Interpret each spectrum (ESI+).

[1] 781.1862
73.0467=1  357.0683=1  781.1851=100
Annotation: Likely siloxane background ion. RT 22.1 min.

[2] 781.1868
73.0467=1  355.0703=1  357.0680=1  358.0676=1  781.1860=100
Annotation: Likely siloxane background ion. A better scan would help confirm this. RT 22.1 min.

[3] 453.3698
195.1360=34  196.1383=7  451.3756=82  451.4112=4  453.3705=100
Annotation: Likely formula C29H50O2 ([M+Na]+, ion C29H50NaO2+). RT 22.1 min.

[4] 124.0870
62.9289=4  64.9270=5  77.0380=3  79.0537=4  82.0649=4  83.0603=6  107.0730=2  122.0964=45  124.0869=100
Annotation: Tentative composition C6H10N3+. RT 22.1 min.

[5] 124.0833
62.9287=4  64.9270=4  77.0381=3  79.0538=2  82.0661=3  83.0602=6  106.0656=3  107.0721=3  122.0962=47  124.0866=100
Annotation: Unassigned. RT 22.2 min.

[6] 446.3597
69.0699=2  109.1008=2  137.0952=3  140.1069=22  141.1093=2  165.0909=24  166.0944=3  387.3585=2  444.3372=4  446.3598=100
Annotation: Ranked ion formulas (unconfirmed): C23H48N3O5+ (83% of fragment height). If right, neutral C23H47N3O5, [M+H]+. Under C23H48N3O5+: fragment formulas: 387.3585 C22H47N2O3+, 165.0909 C10H13O2+, 140.1069 C8H14NO+, 109.1008 C8H13+, 69.0699 C5H9+. RT 22.4 min.

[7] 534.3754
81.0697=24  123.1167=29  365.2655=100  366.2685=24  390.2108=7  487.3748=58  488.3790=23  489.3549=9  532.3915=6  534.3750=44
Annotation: Tentative composition C29H53NNaO6+. RT 22.5 min.
Annotated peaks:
534.3750: precursor
489.3549: C28H50NaO5+ (loss of CH3NO)
365.2655: C20H38NaO4+
123.1167: C9H15+
81.0697: C6H9+

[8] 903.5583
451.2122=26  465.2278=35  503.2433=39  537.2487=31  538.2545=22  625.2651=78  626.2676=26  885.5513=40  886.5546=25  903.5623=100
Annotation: Tentative composition C55H75N4O7+. A better scan would help confirm this. RT 22.6 min.
Annotated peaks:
903.5623: precursor
885.5513: C55H73N4O6+ (loss of H2O)
625.2651: C35H37N4O7+
538.2545: C29H36N3O7+
537.2487: C32H33N4O4+
Possible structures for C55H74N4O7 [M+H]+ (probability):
C=Cc1c(C)c2cc3nc(c4c5nc(cc6[nH]c(cc1[nH]2)c(C)c6CC)C(C)=C5C(=O)OC4(O)C(=O)OC)C(CCC(=O)OCC=C(C)CCCC(C)CCCC(C)CCCC(C)C)C3C (26%)
CCC1=C(C)C2=NC1=CC1=C(C)C3=C(O)C(O)(C(=O)OC)C(=C4NC(=CC5=NC(=C2)C(C(C)=O)=C5C)C(C)C4CCC(=O)OCC=C(C)CCCC(C)CCCC(C)CCCC(C)C)C3=N1 (4%)
something else (70%)

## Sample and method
Organism or sample type: Pseudo-nitzschia multistriata
Instrument: Bruker Daltonics maXis series
Preparation in this study: Cells filtered, lyophilized, sequentially extracted with dichloromethane, dichloromethane:methanol 1:1 and methanol; C18 UPLC, water/acetonitrile with formic acid, positive ESI, Bruker maXis QToF data-dependent MS/MS.
Sample metadata: medium: artificial sea water; material: cell pellet endo-metabolites
Project: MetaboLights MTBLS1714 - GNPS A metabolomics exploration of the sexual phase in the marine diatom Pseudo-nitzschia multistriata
